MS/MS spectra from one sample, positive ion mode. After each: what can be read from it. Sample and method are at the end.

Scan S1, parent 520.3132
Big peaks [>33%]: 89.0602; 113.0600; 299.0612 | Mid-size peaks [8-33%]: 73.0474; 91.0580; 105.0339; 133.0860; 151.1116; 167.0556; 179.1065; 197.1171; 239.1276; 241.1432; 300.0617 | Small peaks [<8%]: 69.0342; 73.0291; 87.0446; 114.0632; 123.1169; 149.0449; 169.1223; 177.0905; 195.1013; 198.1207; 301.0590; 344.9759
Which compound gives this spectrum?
Low-mass fragments fit 113.0600 C6H9O2+, 89.0602 C4H9O2+, 87.0446 C4H7O2+, 69.0342 C4H5O+. Possible markers: 89.0602 (polyethylene glycol unit). tR 14.6 min.

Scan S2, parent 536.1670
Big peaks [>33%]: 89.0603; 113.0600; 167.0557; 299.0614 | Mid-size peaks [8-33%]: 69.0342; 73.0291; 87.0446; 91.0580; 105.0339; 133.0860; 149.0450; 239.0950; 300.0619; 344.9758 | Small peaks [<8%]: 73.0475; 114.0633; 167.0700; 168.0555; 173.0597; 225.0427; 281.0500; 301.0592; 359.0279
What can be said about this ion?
Low-mass fragments fit 149.0450 C5H9O5+, 113.0600 C6H9O2+, 89.0603 C4H9O2+, 87.0446 C4H7O2+, 73.0291 C3H5O2+, 69.0342 C4H5O+. Possible markers: 89.0603 (polyethylene glycol unit). tR 14.7 min.

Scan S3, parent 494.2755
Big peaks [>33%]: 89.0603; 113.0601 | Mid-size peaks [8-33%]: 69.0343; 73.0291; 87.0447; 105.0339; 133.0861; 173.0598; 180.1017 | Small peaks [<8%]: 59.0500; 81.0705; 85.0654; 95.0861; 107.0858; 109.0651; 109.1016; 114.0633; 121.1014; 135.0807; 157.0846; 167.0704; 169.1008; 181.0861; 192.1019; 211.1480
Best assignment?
Low-mass fragments fit 133.0861 C6H13O3+, 113.0601 C6H9O2+, 109.1016 C8H13+, 95.0861 C7H11+, 89.0603 C4H9O2+, 87.0447 C4H7O2+, 85.0654 C5H9O+, 81.0705 C6H9+, 73.0291 C3H5O2+, 69.0343 C4H5O+. Possible markers: 133.0861 (polyethylene glycol unit), 89.0603 (polyethylene glycol unit). tR 14.7 min.

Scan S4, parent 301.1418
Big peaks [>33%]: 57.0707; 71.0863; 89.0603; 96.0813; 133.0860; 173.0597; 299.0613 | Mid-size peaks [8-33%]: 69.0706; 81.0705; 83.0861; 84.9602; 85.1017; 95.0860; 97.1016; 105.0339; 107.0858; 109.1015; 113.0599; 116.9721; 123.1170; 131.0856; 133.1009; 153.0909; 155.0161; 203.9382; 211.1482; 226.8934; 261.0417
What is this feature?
Low-mass fragments fit 131.0856 C10H11+, 123.1170 C9H15+, 113.0599 C6H9O2+, 109.1015 C8H13+, 107.0858 C8H11+, 97.1016 C7H13+, 96.0813 C6H10N+, 95.0860 C7H11+, 89.0603 C4H9O2+, 85.1017 C6H13+, 83.0861 C6H11+, 81.0705 C6H9+, 71.0863 C5H11+, 69.0706 C5H9+, 57.0707 C4H9+. Possible markers: 89.0603 (polyethylene glycol unit). tR 14.7 min.

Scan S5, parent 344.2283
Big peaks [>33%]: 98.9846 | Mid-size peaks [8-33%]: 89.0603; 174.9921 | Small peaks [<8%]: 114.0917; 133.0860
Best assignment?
Low-mass fragments fit 114.0917 C6H12NO+, 89.0603 C4H9O2+. Possible markers: 89.0603 (polyethylene glycol unit). tR 14.7 min.

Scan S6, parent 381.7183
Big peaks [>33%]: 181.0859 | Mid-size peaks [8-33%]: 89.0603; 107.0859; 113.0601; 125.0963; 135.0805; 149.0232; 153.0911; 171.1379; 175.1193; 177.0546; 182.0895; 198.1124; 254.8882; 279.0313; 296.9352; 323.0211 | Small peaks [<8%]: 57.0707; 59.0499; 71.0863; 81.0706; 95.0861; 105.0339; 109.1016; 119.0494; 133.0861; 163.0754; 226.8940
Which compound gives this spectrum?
Low-mass fragments fit 125.0963 C8H13O+, 113.0601 C6H9O2+, 109.1016 C8H13+, 107.0859 C8H11+, 95.0861 C7H11+, 89.0603 C4H9O2+, 81.0706 C6H9+, 71.0863 C5H11+, 59.0499 C3H7O+, 57.0707 C4H9+. Possible markers: 89.0603 (polyethylene glycol unit). tR 14.7 min.

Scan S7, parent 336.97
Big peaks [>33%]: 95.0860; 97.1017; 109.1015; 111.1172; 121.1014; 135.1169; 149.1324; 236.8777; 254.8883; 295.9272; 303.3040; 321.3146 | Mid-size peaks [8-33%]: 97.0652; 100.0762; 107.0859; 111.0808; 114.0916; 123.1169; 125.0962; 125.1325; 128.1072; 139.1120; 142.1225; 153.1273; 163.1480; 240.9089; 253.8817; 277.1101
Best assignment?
Reads as metal adduct ion. tR 14.7 min.

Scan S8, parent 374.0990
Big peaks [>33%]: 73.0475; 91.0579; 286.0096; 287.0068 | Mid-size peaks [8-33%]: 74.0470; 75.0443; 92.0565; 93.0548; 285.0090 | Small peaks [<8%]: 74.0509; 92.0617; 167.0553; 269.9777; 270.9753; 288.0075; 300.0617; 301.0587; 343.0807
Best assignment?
Reads as metal adduct ion. tR 14.7 min.

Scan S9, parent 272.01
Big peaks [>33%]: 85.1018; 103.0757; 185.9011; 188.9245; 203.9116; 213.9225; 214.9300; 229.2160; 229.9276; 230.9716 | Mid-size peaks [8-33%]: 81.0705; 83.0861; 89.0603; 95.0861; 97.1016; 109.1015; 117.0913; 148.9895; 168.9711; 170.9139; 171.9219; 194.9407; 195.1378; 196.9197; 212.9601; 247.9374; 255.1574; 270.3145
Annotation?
Unknown. tR 14.7 min.

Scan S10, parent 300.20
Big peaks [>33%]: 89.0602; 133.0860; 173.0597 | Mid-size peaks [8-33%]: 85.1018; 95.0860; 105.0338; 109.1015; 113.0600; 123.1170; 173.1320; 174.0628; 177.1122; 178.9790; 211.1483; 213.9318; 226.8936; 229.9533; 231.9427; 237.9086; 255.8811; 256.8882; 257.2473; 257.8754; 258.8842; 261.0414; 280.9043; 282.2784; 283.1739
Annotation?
Low-mass fragments fit 123.1170 C9H15+, 113.0600 C6H9O2+, 109.1015 C8H13+, 95.0860 C7H11+, 89.0602 C4H9O2+, 85.1018 C6H13+. Possible markers: 89.0602 (polyethylene glycol unit). tR 14.7 min.

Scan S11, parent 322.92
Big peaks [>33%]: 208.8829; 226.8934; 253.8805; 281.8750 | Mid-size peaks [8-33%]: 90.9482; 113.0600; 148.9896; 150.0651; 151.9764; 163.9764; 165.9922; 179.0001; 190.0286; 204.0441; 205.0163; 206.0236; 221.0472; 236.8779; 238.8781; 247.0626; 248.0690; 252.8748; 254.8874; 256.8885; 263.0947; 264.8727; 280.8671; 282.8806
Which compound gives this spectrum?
Reads as inorganic or metal-containing ion. tR 14.7 min.

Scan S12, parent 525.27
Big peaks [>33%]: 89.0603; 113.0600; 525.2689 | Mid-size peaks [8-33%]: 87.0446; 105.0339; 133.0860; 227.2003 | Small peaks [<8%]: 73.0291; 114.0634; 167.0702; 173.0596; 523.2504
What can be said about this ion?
Low-mass fragments fit 113.0600 C6H9O2+, 89.0603 C4H9O2+, 87.0446 C4H7O2+, 73.0291 C3H5O2+. Possible markers: 89.0603 (polyethylene glycol unit). tR 14.7 min.

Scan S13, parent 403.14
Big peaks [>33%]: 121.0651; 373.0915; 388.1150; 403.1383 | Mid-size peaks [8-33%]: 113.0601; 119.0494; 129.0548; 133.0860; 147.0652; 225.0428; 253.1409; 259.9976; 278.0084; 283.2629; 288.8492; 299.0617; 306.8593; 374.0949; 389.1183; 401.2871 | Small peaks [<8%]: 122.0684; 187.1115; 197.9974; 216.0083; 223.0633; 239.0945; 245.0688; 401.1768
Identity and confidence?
Low-mass fragments fit 129.0548 C6H9O3+, 121.0651 C8H9O+, 113.0601 C6H9O2+. tR 14.7 min.

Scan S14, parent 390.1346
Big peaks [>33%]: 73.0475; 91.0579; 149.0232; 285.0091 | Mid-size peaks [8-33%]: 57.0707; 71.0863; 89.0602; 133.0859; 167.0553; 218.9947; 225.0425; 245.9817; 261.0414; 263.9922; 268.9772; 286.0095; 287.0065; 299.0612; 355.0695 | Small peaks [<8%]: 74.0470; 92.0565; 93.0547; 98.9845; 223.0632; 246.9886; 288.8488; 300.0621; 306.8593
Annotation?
Low-mass fragments fit 93.0547 C3H9O3+, 89.0602 C4H9O2+, 71.0863 C5H11+, 57.0707 C4H9+. Possible markers: 89.0602 (polyethylene glycol unit). tR 14.7 min.

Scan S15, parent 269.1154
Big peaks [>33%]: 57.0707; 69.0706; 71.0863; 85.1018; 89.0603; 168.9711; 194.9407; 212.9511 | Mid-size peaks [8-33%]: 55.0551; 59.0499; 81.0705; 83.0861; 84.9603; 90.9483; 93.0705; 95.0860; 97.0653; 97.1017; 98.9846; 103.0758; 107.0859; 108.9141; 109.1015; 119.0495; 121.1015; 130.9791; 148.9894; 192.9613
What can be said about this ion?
Low-mass fragments fit 121.1015 C9H13+, 109.1015 C8H13+, 107.0859 C8H11+, 103.0758 C5H11O2+, 97.1017 C7H13+, 97.0653 C6H9O+, 95.0860 C7H11+, 93.0705 C7H9+, 89.0603 C4H9O2+, 85.1018 C6H13+, 83.0861 C6H11+, 81.0705 C6H9+, 71.0863 C5H11+, 69.0706 C5H9+, 59.0499 C3H7O+, 57.0707 C4H9+. Possible markers: 89.0603 (polyethylene glycol unit). tR 14.7 min.

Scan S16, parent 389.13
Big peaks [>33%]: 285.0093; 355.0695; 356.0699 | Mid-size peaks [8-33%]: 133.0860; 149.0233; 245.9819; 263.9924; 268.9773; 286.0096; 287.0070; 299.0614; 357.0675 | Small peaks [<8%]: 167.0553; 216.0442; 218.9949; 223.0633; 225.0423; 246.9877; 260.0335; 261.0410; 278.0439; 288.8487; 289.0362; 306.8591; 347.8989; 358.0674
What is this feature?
Reads as siloxane background ion. tR 14.7 min.

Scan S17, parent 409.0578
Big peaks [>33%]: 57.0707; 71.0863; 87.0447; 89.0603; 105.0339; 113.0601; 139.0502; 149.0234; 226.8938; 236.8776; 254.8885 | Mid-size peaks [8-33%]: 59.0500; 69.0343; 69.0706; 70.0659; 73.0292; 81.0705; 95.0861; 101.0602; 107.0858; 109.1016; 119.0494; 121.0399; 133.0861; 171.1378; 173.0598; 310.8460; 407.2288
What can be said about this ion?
Low-mass fragments fit 139.0502 C6H7N2O2+, 133.0861 C6H13O3+, 113.0601 C6H9O2+, 109.1016 C8H13+, 107.0858 C8H11+, 101.0602 C5H9O2+, 95.0861 C7H11+, 89.0603 C4H9O2+, 87.0447 C4H7O2+, 81.0705 C6H9+, 73.0292 C3H5O2+, 71.0863 C5H11+, 70.0659 C4H8N+, 69.0706 C5H9+, 69.0343 C4H5O+, 59.0500 C3H7O+. Possible markers: 133.0861 (polyethylene glycol unit), 89.0603 (polyethylene glycol unit), 70.0659 (proline immonium). tR 14.8 min.

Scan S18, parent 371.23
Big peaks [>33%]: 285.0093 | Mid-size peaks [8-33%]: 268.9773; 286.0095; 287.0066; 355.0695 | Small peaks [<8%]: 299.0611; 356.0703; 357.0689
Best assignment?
Reads as siloxane background ion. tR 14.8 min.

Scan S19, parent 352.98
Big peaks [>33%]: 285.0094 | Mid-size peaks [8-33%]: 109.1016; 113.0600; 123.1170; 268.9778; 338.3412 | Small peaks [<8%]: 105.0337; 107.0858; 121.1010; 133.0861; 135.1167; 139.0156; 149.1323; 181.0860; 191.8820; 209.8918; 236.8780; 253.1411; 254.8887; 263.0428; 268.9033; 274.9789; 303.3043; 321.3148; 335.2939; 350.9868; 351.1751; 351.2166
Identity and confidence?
Low-mass fragments fit 133.0861 C6H13O3+, 123.1170 C9H15+, 113.0600 C6H9O2+, 109.1016 C8H13+, 107.0858 C8H11+. tR 14.8 min.

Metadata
Species: Theonella swinhoei
Mass spectrometer: Q Exactive
Preparation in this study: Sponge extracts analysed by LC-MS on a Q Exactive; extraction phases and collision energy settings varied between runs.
Project: Theonella swinhoei (white chemotype)
